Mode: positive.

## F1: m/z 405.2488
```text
55.0547:213 C4H7+
57.0340:57 C3H5O+
67.0546:96 C5H7+
69.0339:62 C4H5O+
69.0702:59 C5H9+
79.0545:129 C6H7+
81.0701:105 C6H9+
83.0857:226 C6H11+
97.1012:749 C7H13+
107.0855:243 C8H11+
125.0961:1000
135.0805:81 C9H11O+
143.1067:147 C8H15O2+
153.0912:103 C9H13O2+
171.1016:168 C9H15O3+
189.1121:839 C9H17O4+
199.1329:46 C11H19O3+
217.1437:702 C11H21O4+
227.1280:356 C12H19O4+
245.1384:635 C12H21O5+
369.2277:158 C20H33O6+
387.2382:396 C20H35O7+
```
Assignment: Best ion formula, uncertain: C20H37O8+. Retention 226 s.

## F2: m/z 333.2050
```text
67.0546:92 C5H7+
81.0701:259 C6H9+
85.0648:153 C5H9O+
93.0700:103 C7H9+
95.0856:182 C7H11+
97.1014:105 C7H13+
99.0441:127 C5H7O2+
107.0854:104 C8H11+
109.0649:336 C7H9O+
109.1012:125 C8H13+
123.0804:97
123.1169:84 C9H15+
125.0960:184
127.0754:384 C7H11O2+
133.1010:88
135.0805:79 C9H11O+
145.1013:81 C11H13+
177.0888:165
189.1123:261 C9H17O4+
315.1805:199
316.1806:90
333.2041:1000 C20H29O4+ (precursor)
```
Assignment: Likely formula C20H28O4 ([M+H]+, ion C20H29O4+). This scan alone may not settle the call. Retention 230 s.

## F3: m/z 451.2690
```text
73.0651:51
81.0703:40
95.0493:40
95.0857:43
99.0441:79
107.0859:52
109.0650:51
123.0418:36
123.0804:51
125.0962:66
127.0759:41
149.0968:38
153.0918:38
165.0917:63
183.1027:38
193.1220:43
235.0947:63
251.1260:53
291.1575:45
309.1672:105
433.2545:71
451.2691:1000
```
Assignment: Small ions: 153.0918 C9H13O2+, 149.0968 C10H13O+, 127.0759 C7H11O2+, 107.0859 C8H11+, 95.0857 C7H11+, 81.0703 C6H9+, 73.0651 C4H9O+. Tentative formulas, best first: C23H40NaO7+ (score 0.18, explains 100%). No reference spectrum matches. Retention 230 s.

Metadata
Organism: Homo sapiens
Mass spectrometer: Q Exactive
Study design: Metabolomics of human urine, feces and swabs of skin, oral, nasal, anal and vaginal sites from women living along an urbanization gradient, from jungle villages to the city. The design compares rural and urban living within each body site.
Clinical group: healthy
Extract: ethanol-water (9:1)
Material: vagina
Method: C18 positive ESI, Q Exactive
Title: Amerindians UrbanizationGradient
Accession: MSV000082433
